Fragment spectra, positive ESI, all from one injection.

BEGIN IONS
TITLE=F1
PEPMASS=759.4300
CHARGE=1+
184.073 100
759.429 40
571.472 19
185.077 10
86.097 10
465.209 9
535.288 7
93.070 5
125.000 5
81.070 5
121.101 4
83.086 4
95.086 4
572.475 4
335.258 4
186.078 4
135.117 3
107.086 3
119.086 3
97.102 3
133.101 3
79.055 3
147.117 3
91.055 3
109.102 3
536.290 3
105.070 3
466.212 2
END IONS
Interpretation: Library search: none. Formula: undetermined. Fragments with one fitting formula: 93.070 C7H9+, 86.097 C5H12N+. Retention time: 5.3 min.

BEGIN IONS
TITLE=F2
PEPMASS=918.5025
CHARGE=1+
335.258 100 C21H35O3+
299.149 57 C15H23O6+
559.363 29 C33H51O7+
133.101 24 C10H13+
336.261 23
81.071 22 C6H9+
95.086 22 C7H11+
261.222 21 C18H29O+
225.115 17 C15H15NO+•
93.070 17 C7H9+
703.405 17
107.086 16 C8H11+
121.101 15
109.101 15 C8H13+
351.144 13 C18H23O7+
161.096 13 C11H13O+
300.158 13 C15H24O6+•
79.055 13 C6H7+
541.352 12 C33H49O6+
685.398 12
119.086 12 C9H11+
105.071 11
135.117 11 C10H15+
189.091 11 C12H13O2+
560.370 11 C33H52O7+•
145.101 9 C11H13+
159.117 9 C12H15+
91.055 9 C7H7+
END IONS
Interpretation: C45H76NO18+; most likely C45H72O18 as [M+NH4]+. No structure assigned. Confidence 0.86. Retention time: 5.1 min.

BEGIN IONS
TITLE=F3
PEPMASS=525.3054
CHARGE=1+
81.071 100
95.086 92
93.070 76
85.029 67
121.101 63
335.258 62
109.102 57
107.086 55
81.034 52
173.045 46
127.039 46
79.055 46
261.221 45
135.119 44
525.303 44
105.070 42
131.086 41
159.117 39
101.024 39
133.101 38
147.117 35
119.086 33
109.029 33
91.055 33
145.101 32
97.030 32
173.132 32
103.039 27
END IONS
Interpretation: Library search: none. Candidate ion formulas, none certain: C28H45O9+ (95% of fragment height). Under C28H45O9+: assigned ions: 335.258 C21H35O3+, 261.221 C18H29O+, 173.132 C13H17+, 173.045 C7H9O5+, 159.117 C12H15+, 147.117 C11H15+, 145.101 C11H13+, 133.101 C10H13+, 131.086 C10H11+, 127.039 C6H7O3+, 119.086 C9H11+, 109.102 C8H13+, 109.029 C6H5O2+, 107.086 C8H11+, 105.070 C8H9+, 103.039 C4H7O3+, 101.024 C4H5O3+, 95.086 C7H11+, 93.070 C7H9+, 91.055 C7H7+, 85.029 C4H5O2+, 81.071 C6H9+, 81.034 C5H5O+, 79.055 C6H7+. Retention time: 5.3 min.

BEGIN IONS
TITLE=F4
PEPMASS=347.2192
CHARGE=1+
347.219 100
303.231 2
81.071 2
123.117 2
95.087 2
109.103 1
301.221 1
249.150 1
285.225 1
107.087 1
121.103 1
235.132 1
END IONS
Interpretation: C19H32NaO4+; most likely C19H32O4 as [M+Na]+. No structure assigned. Retention time: 5.3 min.

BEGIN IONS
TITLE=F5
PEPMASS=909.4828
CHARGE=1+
909.481 100 C45H74NaO17+ (precursor)
681.345 19 C33H54NaO13+
631.257 17 C27H44NaO15+
682.348 9
469.204 8
405.136 8
519.293 7 C27H44NaO8+
85.029 6 C4H5O2+
632.261 6
97.029 6 C5H5O2+
347.095 5 C12H20NaO10+
747.428 5 C39H64NaO12+
91.039 5 C3H7O3+
81.070 4 C6H9+
93.070 3 C7H9+
520.295 3
81.034 3 C5H5O+
95.086 3 C7H11+
335.264 3
127.041 2
748.449 2
243.088 2 C11H15O6+
79.056 2
365.112 2
109.103 2
121.103 2
147.119 2
101.025 2
END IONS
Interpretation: Ion formula probably C45H74NaO17+. Confidence 0.56. Retention time: 5.2 min.

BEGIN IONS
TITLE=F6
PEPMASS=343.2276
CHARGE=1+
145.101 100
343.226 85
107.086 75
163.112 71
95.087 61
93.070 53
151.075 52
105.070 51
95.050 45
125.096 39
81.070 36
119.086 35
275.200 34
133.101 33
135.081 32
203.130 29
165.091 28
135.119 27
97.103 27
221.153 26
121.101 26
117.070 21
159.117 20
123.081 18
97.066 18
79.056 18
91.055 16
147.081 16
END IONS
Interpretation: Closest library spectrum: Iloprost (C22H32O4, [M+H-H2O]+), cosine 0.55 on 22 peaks; too weak to name it. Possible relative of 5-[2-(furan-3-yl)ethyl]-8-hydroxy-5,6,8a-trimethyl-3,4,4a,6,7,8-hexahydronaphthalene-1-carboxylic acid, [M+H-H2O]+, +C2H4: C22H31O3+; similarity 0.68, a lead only. Candidate ion formulas, none certain: C22H31O3+ (82% of fragment height). Under C22H31O3+: fragments: 275.200 C18H27O2+, 221.153 C14H21O2+, 165.091 C10H13O2+, 163.112 C11H15O+, 159.117 C12H15+, 151.075 C9H11O2+, 147.081 C10H11O+, 145.101 C11H13+, 135.081 C9H11O+, 133.101 C10H13+, 125.096 C8H13O+, 123.081 C8H11O+, 119.086 C9H11+, 117.070 C9H9+, 107.086 C8H11+, 105.070 C8H9+, 95.050 C6H7O+, 93.070 C7H9+, 91.055 C7H7+, 81.070 C6H9+. Retention time: 5.1 min.

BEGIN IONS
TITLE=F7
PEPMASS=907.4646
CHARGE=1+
907.465 100 C45H72NaO17+ (precursor)
681.345 21 C33H54NaO13+
629.241 15 C27H42NaO15+
519.292 9
97.029 7 C5H5O2+
682.350 7
405.136 7 C24H21O6+
467.190 7 C21H32NaO10+
85.029 6 C4H5O2+
91.039 5 C3H7O3+
630.246 5
347.095 5 C12H20NaO10+
745.407 5
243.084 5 C9H16NaO6+
335.258 4 C21H35O3+
81.071 4 C6H9+
95.087 4
93.071 3
79.056 3
121.103 3
547.408 3
127.041 3
81.035 3
184.076 3
107.087 2
135.118 2
101.025 2 C4H5O3+
109.102 2 C8H13+
END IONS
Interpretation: C45H72NaO17+; most likely C45H72O17 as [M+Na]+. No structure assigned. Confidence 0.81. Retention time: 5.3 min.

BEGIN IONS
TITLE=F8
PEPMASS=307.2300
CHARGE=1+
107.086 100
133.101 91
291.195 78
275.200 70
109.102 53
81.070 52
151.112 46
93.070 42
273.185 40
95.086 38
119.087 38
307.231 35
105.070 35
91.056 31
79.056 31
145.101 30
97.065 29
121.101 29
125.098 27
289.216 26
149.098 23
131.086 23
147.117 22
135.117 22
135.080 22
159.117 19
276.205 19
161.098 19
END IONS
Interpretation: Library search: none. Formula: undetermined. Fragments with one fitting formula: 107.086 C8H11+, 105.070 C8H9+, 97.065 C6H9O+, 95.086 C7H11+, 93.070 C7H9+, 81.070 C6H9+. Retention time: 5.1 min.

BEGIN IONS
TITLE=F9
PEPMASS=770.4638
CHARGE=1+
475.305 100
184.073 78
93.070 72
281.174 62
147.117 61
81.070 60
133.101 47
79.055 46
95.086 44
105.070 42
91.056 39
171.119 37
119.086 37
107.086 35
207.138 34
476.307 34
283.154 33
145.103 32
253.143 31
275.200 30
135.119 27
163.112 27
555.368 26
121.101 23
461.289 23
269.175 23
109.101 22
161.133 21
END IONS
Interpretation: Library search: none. Formula: undetermined. Fragments with one fitting formula: 161.133 C12H17+, 147.117 C11H15+, 133.101 C10H13+, 119.086 C9H11+, 109.101 C8H13+, 107.086 C8H11+, 105.070 C8H9+, 95.086 C7H11+, 93.070 C7H9+, 81.070 C6H9+, 79.055 C6H7+. Retention time: 5.1 min.

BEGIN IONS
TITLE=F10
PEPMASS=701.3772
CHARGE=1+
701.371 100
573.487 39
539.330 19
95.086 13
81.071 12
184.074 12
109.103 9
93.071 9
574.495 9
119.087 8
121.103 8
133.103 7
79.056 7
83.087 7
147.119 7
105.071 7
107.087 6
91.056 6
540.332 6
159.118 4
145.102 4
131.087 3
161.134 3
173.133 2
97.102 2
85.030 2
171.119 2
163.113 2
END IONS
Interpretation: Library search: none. Formula: undetermined. Fragments with one fitting formula: 173.133 C13H17+, 145.102 C11H13+, 131.087 C10H11+, 97.102 C7H13+, 95.086 C7H11+, 93.071 C7H9+. Retention time: 5.0 min.

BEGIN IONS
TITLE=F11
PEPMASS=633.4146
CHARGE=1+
181.122 100 C11H17O2+
221.153 86 C14H21O2+
163.112 76 C11H15O+
165.091 55 C10H13O2+
121.101 50
145.101 47 C11H13+
633.414 47 C40H57O6+ (precursor)
125.060 45 C7H9O2+
151.077 43
95.050 41 C6H7O+
119.086 38 C9H11+
133.101 37 C10H13+
93.070 35 C7H9+
286.193 34 C19H26O2+•
123.081 34 C8H11O+
107.086 33 C8H11+
109.102 30 C8H13+
105.070 30 C8H9+
157.101 30 C12H13+
565.299 28
167.109 27
81.070 26 C6H9+
207.141 25
203.143 24 C14H19O+
95.086 24 C7H11+
189.128 21 C13H17O+
131.087 20
161.097 20 C11H13O+
END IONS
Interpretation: Ion formula probably C40H57O6+. Confidence 0.64. Retention time: 5.3 min.

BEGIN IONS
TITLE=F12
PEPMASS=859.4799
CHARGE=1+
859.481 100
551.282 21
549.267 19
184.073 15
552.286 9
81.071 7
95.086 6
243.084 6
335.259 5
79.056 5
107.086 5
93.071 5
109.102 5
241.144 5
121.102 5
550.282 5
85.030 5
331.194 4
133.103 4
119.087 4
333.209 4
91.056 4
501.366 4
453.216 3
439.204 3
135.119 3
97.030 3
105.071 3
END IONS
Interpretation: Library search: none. Formula: undetermined. Fragments with one fitting formula: 109.102 C8H13+, 107.086 C8H11+, 95.086 C7H11+. Retention time: 5.3 min.

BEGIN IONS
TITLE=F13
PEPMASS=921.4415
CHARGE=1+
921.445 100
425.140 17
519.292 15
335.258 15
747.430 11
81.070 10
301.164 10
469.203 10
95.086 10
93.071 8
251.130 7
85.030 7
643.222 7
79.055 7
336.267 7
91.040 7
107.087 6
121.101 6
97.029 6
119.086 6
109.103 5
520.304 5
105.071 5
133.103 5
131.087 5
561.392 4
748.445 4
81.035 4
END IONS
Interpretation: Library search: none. Formula: undetermined. Fragments with one fitting formula: 119.086 C9H11+, 97.029 C5H5O2+, 95.086 C7H11+, 91.040 C3H7O3+, 81.070 C6H9+, 79.055 C6H7+. Retention time: 5.2 min.

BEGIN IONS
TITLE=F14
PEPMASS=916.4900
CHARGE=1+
335.258 100 C21H35O3+
423.165 49 C21H27O9+
701.390 39
151.039 32 C8H7O3+
683.379 31
81.070 23 C6H9+
95.086 23 C7H11+
702.392 22 C31H60NO16+
441.175 20 C21H29O10+
336.261 19
109.102 19 C8H13+
93.070 19 C7H9+
125.096 18 C8H13O+
107.086 16 C8H11+
684.381 16 C31H58NO15+
349.127 16
79.055 15 C6H7+
189.115 14 C12H15NO+•
199.039 14 C12H7O3+
133.101 13 C10H13+
121.101 12
665.368 12
97.102 12 C7H13+
135.044 11 C8H7O2+
331.117 11 C18H19O6+
635.358 11
261.221 11 C18H29O+
119.086 11 C9H11+
END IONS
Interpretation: Ion formula probably C45H74NO18+. Confidence 0.56. Retention time: 5.2 min.

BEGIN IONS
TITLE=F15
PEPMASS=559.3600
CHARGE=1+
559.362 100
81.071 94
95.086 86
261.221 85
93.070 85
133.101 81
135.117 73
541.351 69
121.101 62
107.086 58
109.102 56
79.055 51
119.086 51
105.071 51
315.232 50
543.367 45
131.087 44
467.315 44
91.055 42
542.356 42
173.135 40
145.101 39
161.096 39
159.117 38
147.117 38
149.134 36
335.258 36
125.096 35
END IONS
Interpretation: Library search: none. Formula: undetermined. Mass differences fit H2O to 541.351. Fragments with one fitting formula: 159.117 C12H15+, 147.117 C11H15+, 145.101 C11H13+, 135.117 C10H15+, 133.101 C10H13+, 119.086 C9H11+, 109.102 C8H13+, 107.086 C8H11+, 95.086 C7H11+, 93.070 C7H9+, 91.055 C7H7+, 81.071 C6H9+, 79.055 C6H7+. Often a marker: 91.055 (benzyl or tropylium); isomers are possible. Retention time: 5.4 min.

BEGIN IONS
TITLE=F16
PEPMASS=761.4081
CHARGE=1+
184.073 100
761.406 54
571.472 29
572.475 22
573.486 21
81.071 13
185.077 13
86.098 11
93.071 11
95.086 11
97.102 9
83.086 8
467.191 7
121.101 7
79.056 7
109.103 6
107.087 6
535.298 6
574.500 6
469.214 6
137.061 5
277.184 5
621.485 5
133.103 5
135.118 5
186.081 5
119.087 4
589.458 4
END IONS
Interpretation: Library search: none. Formula: undetermined. Fragments with one fitting formula: 97.102 C7H13+, 95.086 C7H11+, 83.086 C6H11+, 81.071 C6H9+. Retention time: 5.1 min.

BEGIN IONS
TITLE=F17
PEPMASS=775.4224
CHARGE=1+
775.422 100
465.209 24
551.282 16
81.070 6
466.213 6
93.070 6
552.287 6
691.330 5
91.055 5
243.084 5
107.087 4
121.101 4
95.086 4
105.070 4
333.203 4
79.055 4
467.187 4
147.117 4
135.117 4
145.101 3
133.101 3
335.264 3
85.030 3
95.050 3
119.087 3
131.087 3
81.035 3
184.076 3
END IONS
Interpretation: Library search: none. Formula: undetermined. Fragments with one fitting formula: 147.117 C11H15+, 145.101 C11H13+, 135.117 C10H15+, 133.101 C10H13+, 105.070 C8H9+, 95.086 C7H11+, 95.050 C6H7O+, 93.070 C7H9+, 91.055 C7H7+, 81.070 C6H9+, 79.055 C6H7+. Often a marker: 91.055 (benzyl or tropylium); isomers are possible. Retention time: 5.1 min.

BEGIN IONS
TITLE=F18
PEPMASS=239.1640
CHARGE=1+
93.070 100 C7H9+
147.117 82 C11H15+ (loss of C3H8O3)
79.055 59 C6H7+
171.117 53 C13H15+ (loss of CH8O3)
91.055 41 C7H7+
105.070 36 C8H9+
81.070 33 C6H9+
95.086 29 C7H11+
161.132 24 C12H17+ (loss of C2H6O3)
129.070 23 C10H9+
119.086 22 C9H11+
189.127 22 C13H17O+ (loss of CH6O2)
107.086 21 C8H11+
83.050 21 C5H7O+
207.138 20 C13H19O2+ (loss of CH4O)
172.097 18
95.050 17 C6H7O+
145.101 15 C11H13+ (loss of C3H10O3)
133.101 14 C10H13+
83.086 14 C6H11+
87.045 13 C4H7O2+
148.120 12
143.085 11 C11H11+ (loss of C3H12O3)
94.074 10
123.081 9 C8H11O+
109.101 9 C8H13+
121.101 9
109.065 8 C7H9O+
END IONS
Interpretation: C14H23O3+; most likely C14H22O3 as [M+H]+. No structure assigned. Confidence 0.75. Retention time: 5.1 min.

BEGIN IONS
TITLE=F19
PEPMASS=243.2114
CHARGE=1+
243.211 100 C18H27+ (precursor)
83.086 40 C6H11+
227.200 31
161.132 22 C12H17+ (loss of C6H10)
109.101 20 C8H13+
95.086 19 C7H11+
81.070 19 C6H9+
147.119 18
135.117 18 C10H15+
173.132 17 C13H17+ (loss of C5H10)
133.101 16 C10H13+
121.101 14
187.148 12 C14H19+ (loss of C4H8)
145.101 11 C11H13+ (loss of C7H14)
159.117 10 C12H15+ (loss of C6H12)
93.070 10 C7H9+
119.086 10 C9H11+
107.086 10 C8H11+
131.086 9 C10H11+
123.117 9 C9H15+
149.135 8
91.055 6 C7H7+
105.071 6
201.164 6 C15H21+ (loss of C3H6)
97.102 5 C7H13+
85.066 5
165.166 5
215.183 4
END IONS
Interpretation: Ion formula probably C18H27+. Confidence 0.88. Retention time: 5.1 min.

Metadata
Organism or sample type: Zea mays
Instrument: Q-Exactive
Method: Q-Exactive LC-MS/MS
Health: healthy
Data set: 3D-Maize I
Accession: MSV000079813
